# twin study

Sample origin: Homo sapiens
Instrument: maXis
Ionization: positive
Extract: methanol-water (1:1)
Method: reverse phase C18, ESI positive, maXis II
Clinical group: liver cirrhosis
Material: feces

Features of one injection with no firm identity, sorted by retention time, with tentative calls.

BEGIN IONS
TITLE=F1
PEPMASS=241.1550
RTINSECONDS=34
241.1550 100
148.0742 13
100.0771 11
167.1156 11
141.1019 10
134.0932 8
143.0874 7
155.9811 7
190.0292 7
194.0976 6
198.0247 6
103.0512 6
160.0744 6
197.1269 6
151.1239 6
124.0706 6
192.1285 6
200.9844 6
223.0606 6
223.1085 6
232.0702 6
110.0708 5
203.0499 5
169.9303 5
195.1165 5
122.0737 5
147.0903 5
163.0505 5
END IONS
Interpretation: Fragments with one fitting formula: 141.1019 C7H13N2O+.

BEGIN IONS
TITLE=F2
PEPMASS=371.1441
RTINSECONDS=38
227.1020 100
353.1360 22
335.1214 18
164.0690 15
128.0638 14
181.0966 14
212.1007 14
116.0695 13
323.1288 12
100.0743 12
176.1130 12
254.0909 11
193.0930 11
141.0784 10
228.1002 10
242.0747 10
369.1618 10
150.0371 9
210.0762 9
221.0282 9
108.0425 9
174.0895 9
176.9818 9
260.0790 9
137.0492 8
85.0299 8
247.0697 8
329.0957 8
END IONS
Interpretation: Losses from the precursor: 2 H2O to 335.1214.

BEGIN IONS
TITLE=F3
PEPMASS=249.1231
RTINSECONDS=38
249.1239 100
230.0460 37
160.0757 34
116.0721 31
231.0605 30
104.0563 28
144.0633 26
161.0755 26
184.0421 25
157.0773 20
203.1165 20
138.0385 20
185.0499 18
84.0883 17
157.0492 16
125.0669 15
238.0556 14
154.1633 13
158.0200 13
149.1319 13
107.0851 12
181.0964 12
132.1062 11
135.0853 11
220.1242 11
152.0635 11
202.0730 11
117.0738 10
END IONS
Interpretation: Losses from the precursor: CH2O2 to 203.1165. Fragments with one fitting formula: 149.1319 C11H17+, 107.0851 C8H11+.

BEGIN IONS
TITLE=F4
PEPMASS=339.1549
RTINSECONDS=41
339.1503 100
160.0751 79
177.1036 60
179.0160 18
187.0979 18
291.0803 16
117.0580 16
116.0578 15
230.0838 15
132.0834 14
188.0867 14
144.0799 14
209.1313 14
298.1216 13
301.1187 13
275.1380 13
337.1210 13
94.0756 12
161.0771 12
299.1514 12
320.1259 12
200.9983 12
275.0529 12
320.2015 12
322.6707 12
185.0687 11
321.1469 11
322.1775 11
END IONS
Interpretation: Losses from the precursor: CH2O2 + H2O to 275.1380. Fragments with one fitting formula: 144.0799 C10H10N+.

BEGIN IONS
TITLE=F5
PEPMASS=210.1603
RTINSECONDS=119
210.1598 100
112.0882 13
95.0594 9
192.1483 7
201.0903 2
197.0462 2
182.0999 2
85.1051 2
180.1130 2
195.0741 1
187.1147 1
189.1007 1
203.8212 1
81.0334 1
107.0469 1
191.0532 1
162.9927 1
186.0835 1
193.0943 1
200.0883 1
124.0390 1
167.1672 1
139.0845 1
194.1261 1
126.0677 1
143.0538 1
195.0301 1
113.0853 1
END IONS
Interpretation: Tentatively N-[2-(1H-imidazol-5-yl)ethyl]hexanamide, CCCCCC(=O)NCCc1cnc[nH]1 or a related isomer (C11H19N3O, [M+H]+). Confidence 0.56.
Chance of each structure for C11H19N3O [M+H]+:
- 23% N-[2-(1H-imidazol-5-yl)ethyl]hexanamide, CCCCCC(=O)NCCc1cnc[nH]1
- 3% N-[2-(1H-imidazol-5-yl)ethyl]-4-methylpentanamide, CC(C)CCC(=O)NCCc1cnc[nH]1 (in silico)
- 74% other
Fragment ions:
- 210.1598: precursor
- 192.1483: C11H18N3+
- 180.1130: C9H14N3O+
- 95.0594: C5H7N2+
- 81.0334: C5H5O+

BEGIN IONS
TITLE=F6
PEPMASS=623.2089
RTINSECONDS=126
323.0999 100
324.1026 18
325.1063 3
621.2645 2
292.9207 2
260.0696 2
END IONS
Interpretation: Ion formula probably C32H32N4NaO8+. This ion alone may not settle the call. Confidence 0.69.
Fragment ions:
- 323.0999: C16H16N2NaO4+

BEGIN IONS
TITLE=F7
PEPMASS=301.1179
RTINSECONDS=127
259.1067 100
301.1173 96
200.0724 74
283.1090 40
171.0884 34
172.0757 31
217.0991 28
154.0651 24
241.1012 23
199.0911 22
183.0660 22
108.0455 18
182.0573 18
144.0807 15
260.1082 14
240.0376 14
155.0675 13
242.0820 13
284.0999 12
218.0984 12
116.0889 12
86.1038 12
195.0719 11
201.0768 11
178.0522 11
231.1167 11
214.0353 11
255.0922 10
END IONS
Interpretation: The ion is C16H17N2O4+. A better scan would help confirm this.

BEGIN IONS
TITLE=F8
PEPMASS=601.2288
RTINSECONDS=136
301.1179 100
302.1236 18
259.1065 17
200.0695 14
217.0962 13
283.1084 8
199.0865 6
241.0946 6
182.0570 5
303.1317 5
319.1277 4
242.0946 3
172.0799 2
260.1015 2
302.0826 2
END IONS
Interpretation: Ion formula probably C32H33N4O8+. This ion alone may not settle the call. Confidence 0.63.
Fragment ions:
- 301.1179: C16H17N2O4+
- 259.1065: C14H15N2O3+
- 217.0962: C12H13N2O2+
- 200.0695: C12H10NO2+
- 199.0865: C12H11N2O+
